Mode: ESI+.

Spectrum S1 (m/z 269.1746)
62.060 1000
69.070 848 = C5H9+
83.086 498 = C6H11+
97.101 259 = C7H13+
109.101 962 = C8H13+
111.117 317 = C8H15+
116.970 315
121.101 306 = C9H13+
123.117 648 = C9H15+
124.125 334
127.111 385 = C8H15O+
137.133 608 = C10H17+
139.112 329 = C9H15O+
139.940 251
149.132 486 = C11H17+
165.091 383 = C10H13O2+
191.178 282 = C14H23+
-> Tentative composition C15H25O4+. Estimated probability 0.70. The spectrum may be mixed. Elutes at 124 s. CE 30.

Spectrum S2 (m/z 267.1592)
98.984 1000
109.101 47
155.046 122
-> Composition C15H23O4+; not identified further. A better scan would help confirm this. Much of the strong signal is not assigned to this ion. The spectrum may be mixed. Elutes at 124 s. CE 30.

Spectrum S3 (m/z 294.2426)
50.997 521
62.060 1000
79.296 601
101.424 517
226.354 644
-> Composition C18H32NO2+; not identified further. A better scan would help confirm this. Much of the strong signal is not assigned to this ion. The spectrum may be mixed. Elutes at 124 s. CE 30.

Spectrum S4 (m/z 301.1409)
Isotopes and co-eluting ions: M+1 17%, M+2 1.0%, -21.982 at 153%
97.065 12 = C6H9O+
99.044 10 = C5H7O2+
101.059 7 = C5H9O2+
115.075 8 = C6H11O2+
183.063 7 = C7H12NaO4+
231.136 7 = C13H20NaO2+
232.773 8
245.079 13
292.997 7
301.141 1000 = C16H22NaO4+ (precursor)
-> Tentative composition C16H22NaO4+. Estimated probability 0.58. Elutes at 124 s. CE 30.
Ranked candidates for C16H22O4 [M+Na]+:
- Dibutyl phthalate, CCCCOC(=O)c1ccccc1C(=O)OCCCC: 0.26
- none of these: 0.74

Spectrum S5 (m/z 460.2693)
59.547 154
60.830 128
119.085 1000 = C9H11+
135.081 237 = C9H11O+
250.239 143
-> Tentative composition C26H38NO6+. Estimated probability 0.72. The spectrum may be mixed. Elutes at 125 s. CE 30.

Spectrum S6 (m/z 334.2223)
97.065 135 = C6H9O+
99.044 40 = C5H7O2+
101.060 70 = C5H9O2+
109.064 45 = C7H9O+
111.080 46 = C7H11O+
113.060 68 = C6H9O2+
115.075 48 = C6H11O2+
120.057 1000 = C8H8O+•
123.117 214 = C9H15+
131.070 50 = C6H11O3+
169.086 44 = C9H13O3+
-> Likely formula C16H28O6 ([M+NH4]+, ion C16H32NO6+). Estimated probability 0.73. The spectrum may be mixed. Elutes at 125 s. CE 30.

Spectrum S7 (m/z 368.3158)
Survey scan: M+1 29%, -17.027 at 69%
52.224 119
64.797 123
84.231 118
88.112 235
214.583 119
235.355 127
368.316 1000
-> Composition C22H42NO3+; not identified further. A better scan would help confirm this. Elutes at 125 s. CE 30.

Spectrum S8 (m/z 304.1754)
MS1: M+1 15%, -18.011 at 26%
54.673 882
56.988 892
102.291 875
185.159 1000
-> Tentative composition C14H26NO6+. A better scan would help confirm this. Much of the strong signal is not assigned to this ion. Elutes at 125 s. CE 30.

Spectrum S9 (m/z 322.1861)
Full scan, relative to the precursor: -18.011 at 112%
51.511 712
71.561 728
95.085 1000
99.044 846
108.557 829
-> Tentative composition C14H28NO7+. A better scan would help confirm this. Much of the strong signal is not assigned to this ion. Elutes at 125 s. CE 30.

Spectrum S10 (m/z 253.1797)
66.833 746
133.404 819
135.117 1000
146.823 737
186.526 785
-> Tentative composition C15H25O3+. A better scan would help confirm this. Much of the strong signal is not assigned to this ion. The spectrum may be mixed. Elutes at 126 s. CE 30.

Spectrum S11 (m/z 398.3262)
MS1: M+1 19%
60.081 121 = C3H10N+
83.085 46 = C6H11+
85.028 795 = C4H5O2+
94.962 40
101.096 47 = C6H13O+
109.101 76 = C8H13+
113.097 42 = C7H13O+
137.132 61 = C10H17+
186.899 43
199.074 108
256.882 43
356.866 43
358.921 40
366.329 42
398.325 1000 = C23H44NO4+ (precursor)
-> Tentative composition C23H44NO4+. Class: Fatty Acyls. Estimated probability 0.83. Elutes at 126 s. CE 30.

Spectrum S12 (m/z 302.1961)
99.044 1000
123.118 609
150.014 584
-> Tentative composition C15H28NO5+. The spectrum may be mixed. Elutes at 126 s. CE 30.

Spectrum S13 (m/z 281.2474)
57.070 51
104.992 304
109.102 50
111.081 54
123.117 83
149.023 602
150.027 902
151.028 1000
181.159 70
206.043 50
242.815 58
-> Tentative composition C18H33O2+. A better scan would help confirm this. Much of the strong signal is not assigned to this ion. The spectrum may be mixed. Elutes at 126 s. CE 30.

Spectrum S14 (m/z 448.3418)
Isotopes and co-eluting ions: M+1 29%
53.690 308
72.299 317
81.698 328
85.028 1000 = C4H5O2+
88.112 298 = C5H14N+
111.080 430 = C7H11O+
-> Composition C27H46NO4+; not identified further. Estimated probability 0.95. Elutes at 126 s. CE 30.

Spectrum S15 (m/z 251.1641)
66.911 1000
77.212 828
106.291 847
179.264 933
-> Tentative composition C15H23O3+. A better scan would help confirm this. Much of the strong signal is not assigned to this ion. The spectrum may be mixed. Elutes at 127 s. CE 30.

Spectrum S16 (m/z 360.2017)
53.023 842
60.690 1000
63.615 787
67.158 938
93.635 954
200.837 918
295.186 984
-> Tentative composition C17H30NO7+. A better scan would help confirm this. Much of the strong signal is not assigned to this ion. The spectrum may be mixed. Elutes at 127 s. CE 30.

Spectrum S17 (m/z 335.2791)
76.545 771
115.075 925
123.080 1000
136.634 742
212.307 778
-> Composition C18H39O5+; not identified further. A better scan would help confirm this. The spectrum may be mixed. Elutes at 127 s. CE 30.

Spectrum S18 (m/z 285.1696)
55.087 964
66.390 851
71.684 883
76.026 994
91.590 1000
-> Tentative composition C15H25O5+. A better scan would help confirm this. Much of the strong signal is not assigned to this ion. The spectrum may be mixed. Elutes at 127 s. CE 30.

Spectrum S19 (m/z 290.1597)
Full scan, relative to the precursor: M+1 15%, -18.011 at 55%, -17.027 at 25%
60.044 601 = C2H6NO+
63.996 158
75.969 152
101.059 265 = C5H9O2+
105.953 177
111.043 239 = C6H7O2+
127.075 322 = C7H11O2+
167.107 231 = C10H15O2+
169.086 1000 = C9H13O3+
185.118 215 = C10H17O3+
227.128 433 = C12H19O4+
271.283 941
272.286 322
-> Tentative composition C13H24NO6+. Estimated probability 0.81. Elutes at 128 s. CE 30.

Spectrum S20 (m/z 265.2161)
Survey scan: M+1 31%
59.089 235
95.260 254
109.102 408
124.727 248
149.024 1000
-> Composition C17H29O2+; not identified further. This ion alone may not settle the call. Much of the strong signal is not assigned to this ion. Elutes at 128 s. CE 30.

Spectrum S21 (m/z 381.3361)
109.101 1000 = C8H13+
123.117 976 = C9H15+
137.097 938 = C9H13O+
137.133 818 = C10H17+
267.327 678
319.061 817
-> Tentative composition C24H45O3+. Estimated probability 0.89. The spectrum may be mixed. Elutes at 128 s. CE 30.
Ranked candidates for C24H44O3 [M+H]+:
- 2-[(4-cyclohexyl-1-ethenoxytridecan-4-yl)oxymethyl]oxirane, C=COCCCC(CCCCCCCCC)(OCC1CO1)C1CCCCC1: 0.16
- 2-butoxyethyl octadeca-9,12-dienoate, CCCCCC=CCC=CCCCCCCCC(=O)OCCOCCCC: 0.06
- CCCCCCCCCCC=CCC=CCCCC(C)C1OCC(CO)O1: 0.03
- none of these: 0.75

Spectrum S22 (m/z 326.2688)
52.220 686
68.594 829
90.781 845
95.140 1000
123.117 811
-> Composition C19H36NO3+; not identified further. A better scan would help confirm this. Much of the strong signal is not assigned to this ion. The spectrum may be mixed. Elutes at 128 s. CE 30.

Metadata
Source: Caenorhabditis elegans
Mass spectrometer: Thermo Orbitrap ID-X Tribrid
Method: positive mode lipidomics, C18
Material: whole worms (day 1 adults)
Genotype: wild type
Time: day 1 adult
Medium: NGM plates with OP50, 51 mM NaCl
Run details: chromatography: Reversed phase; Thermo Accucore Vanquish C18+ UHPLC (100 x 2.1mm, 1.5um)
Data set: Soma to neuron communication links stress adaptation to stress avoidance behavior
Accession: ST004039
